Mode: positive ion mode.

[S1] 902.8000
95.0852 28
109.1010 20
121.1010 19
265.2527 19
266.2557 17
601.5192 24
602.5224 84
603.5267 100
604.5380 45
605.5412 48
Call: Fragments with one fitting formula: 121.1010 C9H13+, 109.1010 C8H13+, 95.0852 C7H11+. It comes off at 27.8 min.

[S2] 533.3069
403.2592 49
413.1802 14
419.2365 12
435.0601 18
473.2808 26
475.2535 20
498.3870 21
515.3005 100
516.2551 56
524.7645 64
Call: Best ion formula, uncertain: C28H46NaO8+. Some main peaks are unassigned, so the spectrum may be mixed. It comes off at 3.8 min.

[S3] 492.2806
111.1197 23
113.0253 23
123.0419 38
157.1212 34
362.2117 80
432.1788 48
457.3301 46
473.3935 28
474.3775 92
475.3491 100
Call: Best ion formula, uncertain: C23H42NO10+. This scan alone may not settle the call. Some main peaks are unassigned, so the spectrum may be mixed. It comes off at 3.1 min.

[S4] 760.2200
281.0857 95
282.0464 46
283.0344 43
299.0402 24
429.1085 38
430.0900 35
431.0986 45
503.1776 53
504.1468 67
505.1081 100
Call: Reads as siloxane background ion. This scan alone may not settle the call. (p = 0.93). It comes off at 22.9 min.

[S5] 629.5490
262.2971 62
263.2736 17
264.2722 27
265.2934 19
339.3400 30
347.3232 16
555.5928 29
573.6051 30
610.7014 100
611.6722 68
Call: Composition C41H73O4+; not identified further. This scan alone may not settle the call. Some main peaks are unassigned, so the spectrum may be mixed. It comes off at 23.8 min.

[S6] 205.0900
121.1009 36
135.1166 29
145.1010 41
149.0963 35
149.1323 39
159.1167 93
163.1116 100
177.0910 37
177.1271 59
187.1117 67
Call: Fragments with one fitting formula: 159.1167 C12H15+, 145.1010 C11H13+. It comes off at 11.3 min.

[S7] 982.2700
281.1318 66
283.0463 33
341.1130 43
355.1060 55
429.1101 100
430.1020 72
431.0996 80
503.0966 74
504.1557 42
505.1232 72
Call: Reads as siloxane background ion. This scan alone may not settle the call. (p = 0.90). It comes off at 24.9 min.

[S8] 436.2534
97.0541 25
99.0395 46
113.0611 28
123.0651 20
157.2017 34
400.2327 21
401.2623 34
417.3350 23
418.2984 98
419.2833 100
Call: Neutral losses: 2 H2O to 400.2327. Fragments with one fitting formula: 123.0651 C4H11O4+. It comes off at 0.3 min.

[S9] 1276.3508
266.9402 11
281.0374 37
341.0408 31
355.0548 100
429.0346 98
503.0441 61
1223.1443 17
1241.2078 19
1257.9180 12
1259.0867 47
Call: Reads as siloxane background ion. This scan alone may not settle the call. (p = 0.93). It comes off at 26.4 min.

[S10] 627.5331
91.0539 28 C7H7+
93.0696 31 C7H9+
95.0852 57 C7H11+
105.0697 21 C8H9+
109.1010 35 C8H13+
119.0854 29 C9H11+
121.1010 22 C9H13+
133.1011 22 C10H13+
341.3048 100 C21H41O3+
627.5337 82 C41H71O4+ precursor
Call: Best ion formula, uncertain: C41H71O4+. It comes off at 18.0 min.

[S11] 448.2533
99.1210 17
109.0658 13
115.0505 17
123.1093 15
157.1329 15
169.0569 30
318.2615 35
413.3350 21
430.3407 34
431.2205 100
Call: Fragments with one fitting formula: 115.0505 C4H7N2O2+. It comes off at 3.6 min.

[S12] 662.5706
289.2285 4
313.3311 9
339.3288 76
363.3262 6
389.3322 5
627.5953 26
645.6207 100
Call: Best ion formula, uncertain: C41H76NO5+. Some main peaks are unassigned, so the spectrum may be mixed. It comes off at 23.2 min.

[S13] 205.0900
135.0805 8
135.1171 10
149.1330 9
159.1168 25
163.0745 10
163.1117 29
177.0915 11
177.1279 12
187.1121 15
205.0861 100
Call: Fragments with one fitting formula: 159.1168 C12H15+. It comes off at 10.9 min.

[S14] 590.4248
121.0646 28 C8H9O+
133.0858 100
147.0803 15 C10H11O+
149.0960 8 C10H13O+
165.0909 38 C10H13O2+
177.1119 24
209.1172 16 C12H17O3+
247.2055 52 C17H27O+
291.2318 86 C19H31O2+
335.2566 6
Call: Tentatively CCCCCCCCCc1ccc(OCCOCCOCCOCCOCCOCCOCCOCCO)cc1 or a related isomer (C31H56O9, [M+NH4]+). (p = 0.52). It comes off at 6.8 min.
Chance of each structure for C31H56O9 [M+NH4]+: CCCCCCCCCc1ccc(OCCOCCOCCOCCOCCOCCOCCOCCO)cc1, p=0.32 | CCCCCCC(C)(C)c1ccc(OCCOCCOCCOCCOCCOCCOCCOCCO)cc1, p=0.06 | CCC(C)CCC(CC)c1ccc(OCCOCCOCCOCCOCCOCCOCCOCCO)cc1, p=0.04 | CCCCC(CCCC)c1ccc(OCCOCCOCCOCCOCCOCCOCCOCCO)cc1, p=0.04 | CCCCCC(C)(CC)c1ccc(OCCOCCOCCOCCOCCOCCOCCOCCO)cc1, p=0.03 | other, p=0.51

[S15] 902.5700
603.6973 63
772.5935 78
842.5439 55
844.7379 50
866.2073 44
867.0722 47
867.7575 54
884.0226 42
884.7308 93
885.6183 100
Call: Best ion formula, uncertain: C47H85NO13P+. Another ion of the same compound would help confirm this. Some main peaks are unassigned, so the spectrum may be mixed. It comes off at 15.4 min.

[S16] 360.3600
119.0856 42 C9H11+
120.0889 3
240.2690 15 C16H34N+
241.2723 2
242.2846 3 C16H36N+
360.3627 100 C25H46N+ precursor
Call: Tentatively (4-ethylphenyl)methyl-dimethyl-tetradecylazanium, CCCCCCCCCCCCCC[N+](C)(C)Cc1ccc(CC)cc1 or a related isomer (C25H46N, [M]+). (p = 0.61). It comes off at 8.8 min.
Chance of each structure for C25H46N [M]+: (4-ethylphenyl)methyl-dimethyl-tetradecylazanium, CCCCCCCCCCCCCC[N+](C)(C)Cc1ccc(CC)cc1, p=0.61 | other, p=0.39

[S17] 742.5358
93.0695 11 C7H9+
95.0852 16 C7H11+
107.0853 9 C8H11+
109.1009 9 C8H13+
121.1009 12 C9H13+
177.1636 13 C13H21+
304.2637 9 C20H34NO+
313.2733 24 C19H37O3+
341.3045 83 C21H41O3+
601.5182 100 C39H69O4+
Call: Composition C41H77NO8P+; not identified further. Class: Glycerophospholipids. This scan alone may not settle the call. (p = 0.93). It comes off at 20.9 min.

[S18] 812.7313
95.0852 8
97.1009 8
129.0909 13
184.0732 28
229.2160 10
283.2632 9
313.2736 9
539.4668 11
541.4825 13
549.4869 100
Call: Best ion formula, uncertain: C49H98NO7+. Some main peaks are unassigned, so the spectrum may be mixed. It comes off at 25.9 min.

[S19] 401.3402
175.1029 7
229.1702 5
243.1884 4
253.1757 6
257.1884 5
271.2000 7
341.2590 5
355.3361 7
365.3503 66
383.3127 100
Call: Best ion formula, uncertain: C27H45O2+. This scan alone may not settle the call. Some main peaks are unassigned, so the spectrum may be mixed. It comes off at 12.2 min.

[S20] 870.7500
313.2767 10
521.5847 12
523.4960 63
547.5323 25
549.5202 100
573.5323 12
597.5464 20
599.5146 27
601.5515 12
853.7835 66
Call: Best ion formula, uncertain: C55H100NO6+. It comes off at 27.4 min.

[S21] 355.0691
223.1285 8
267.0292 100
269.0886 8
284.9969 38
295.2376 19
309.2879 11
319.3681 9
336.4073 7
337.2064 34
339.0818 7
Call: Reads as siloxane background ion. This scan alone may not settle the call. (p = 0.93). It comes off at 9.0 min.

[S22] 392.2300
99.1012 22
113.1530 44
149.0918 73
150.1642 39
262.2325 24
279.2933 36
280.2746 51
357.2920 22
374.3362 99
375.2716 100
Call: Fragments with one fitting formula: 149.0918 C5H13N2O3+. It comes off at 11.1 min.

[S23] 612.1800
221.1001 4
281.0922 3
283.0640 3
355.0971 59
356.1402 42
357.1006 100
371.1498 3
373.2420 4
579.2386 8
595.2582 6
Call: Candidate ion formulas, none certain: C29H30N3O12+ (77% of fragment height). It comes off at 20.8 min.

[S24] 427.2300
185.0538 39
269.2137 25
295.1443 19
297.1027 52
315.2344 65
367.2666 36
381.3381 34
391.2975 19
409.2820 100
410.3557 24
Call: Composition C20H36NaO8+; not identified further. This scan alone may not settle the call. Some main peaks are unassigned, so the spectrum may be mixed. It comes off at 5.0 min.

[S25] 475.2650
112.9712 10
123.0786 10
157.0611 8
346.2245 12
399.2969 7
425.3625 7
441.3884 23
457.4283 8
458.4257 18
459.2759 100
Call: Best ion formula, uncertain: C25H40NaO7+. It comes off at 1.9 min.

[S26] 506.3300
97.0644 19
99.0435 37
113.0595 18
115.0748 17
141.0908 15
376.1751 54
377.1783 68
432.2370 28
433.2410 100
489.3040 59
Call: Neutral losses: NH3 to 489.3040. Fragments with one fitting formula: 141.0908 C8H13O2+, 113.0595 C6H9O2+, 97.0644 C6H9O+. Candidate ion formulas, none certain: C29H48NO4S+ (77% of fragment height). It comes off at 6.2 min.

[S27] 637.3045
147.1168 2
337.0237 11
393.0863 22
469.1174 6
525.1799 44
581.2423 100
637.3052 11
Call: Neutral losses: C4H8 to 581.2423. Candidate ion formulas, none certain: C29H49O15+ (91% of fragment height). Top candidate: [M+H]+ of C29H48O15. Assuming C29H49O15+: fragment formulas: 581.2423 C25H41O15+, 525.1799 C21H33O15+, 469.1174 C17H25O15+, 393.0863 C11H21O15+, 337.0237 C7H13O15+. It comes off at 8.4 min.

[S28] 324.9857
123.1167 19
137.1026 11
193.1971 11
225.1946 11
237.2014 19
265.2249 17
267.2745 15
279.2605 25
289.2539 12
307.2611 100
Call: Fragments with one fitting formula: 123.1167 C9H15+. It comes off at 16.6 min.

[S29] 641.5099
283.2634 3 C18H35O2+
284.2668 2
303.2297 1 C18H32NaO2+
311.2582 1 C19H35O3+
337.2740 2 C21H37O3+
339.2893 4 C21H39O3+
359.2566 2
361.2714 1 C21H38NaO3+
641.5117 100 C39H70NaO5+ precursor
Call: C39H70NaO5+; most likely C39H70O5 as [M+Na]+. No structure assigned. Class: Glycerolipids. (p = 0.78). It comes off at 22.7 min.

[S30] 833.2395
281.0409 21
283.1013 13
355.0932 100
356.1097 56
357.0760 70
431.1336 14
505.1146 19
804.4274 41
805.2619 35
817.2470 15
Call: Reads as siloxane background ion. This scan alone may not settle the call. (p = 0.93). It comes off at 23.8 min.

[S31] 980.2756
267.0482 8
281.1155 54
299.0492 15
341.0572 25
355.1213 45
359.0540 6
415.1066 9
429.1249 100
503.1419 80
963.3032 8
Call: Reads as siloxane background ion. This scan alone may not settle the call. (p = 0.93). It comes off at 24.7 min.

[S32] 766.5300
121.0646 10 C8H9O+
131.0702 12 C6H11O3+
133.0858 100 C6H13O3+
147.0805 10 C10H11O+
165.0908 15 C10H13O2+
175.0965 9 C8H15O4+
177.1120 29 C8H17O4+
247.2056 44 C17H27O+
273.2212 10 C19H29O+
291.2317 79 C19H31O2+
Call: Tentatively CCCCCCCCCc1ccc(OCCOCCOCCOCCOCCOCCOCCOCCOCCOCCOCCOCCO)cc1 or a related isomer (C39H72O13, [M+NH4]+). (p = 0.53). It comes off at 6.4 min.
Chance of each structure for C39H72O13 [M+NH4]+: CCCCCCCCCc1ccc(OCCOCCOCCOCCOCCOCCOCCOCCOCCOCCOCCOCCO)cc1, p=0.36 | CCC(C)CCC(CC)c1ccc(OCCOCCOCCOCCOCCOCCOCCOCCOCCOCCOCCOCCO)cc1, p=0.04 | CCCCCCC(C)(C)c1ccc(OCCOCCOCCOCCOCCOCCOCCOCCOCCOCCOCCOCCO)cc1, p=0.03 | other, p=0.57

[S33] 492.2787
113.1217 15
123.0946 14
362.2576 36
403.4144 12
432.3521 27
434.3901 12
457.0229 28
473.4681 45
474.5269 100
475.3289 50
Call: Unassigned. It comes off at 10.0 min.

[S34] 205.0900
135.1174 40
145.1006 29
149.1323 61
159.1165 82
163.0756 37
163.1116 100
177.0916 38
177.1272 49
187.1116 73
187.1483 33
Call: Fragments with one fitting formula: 159.1165 C12H15+, 145.1006 C11H13+. It comes off at 14.9 min.

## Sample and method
Organism: Homo sapiens
Instrument: LTQ Orbitrap Velos
Time: 48 h
Extract: chloroform/methanol lipid phase (MPLEx)
Method: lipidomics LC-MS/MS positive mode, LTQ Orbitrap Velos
Material: hepatocarcinoma cell line cells
Treatment: Ebola virus infection
Dataset: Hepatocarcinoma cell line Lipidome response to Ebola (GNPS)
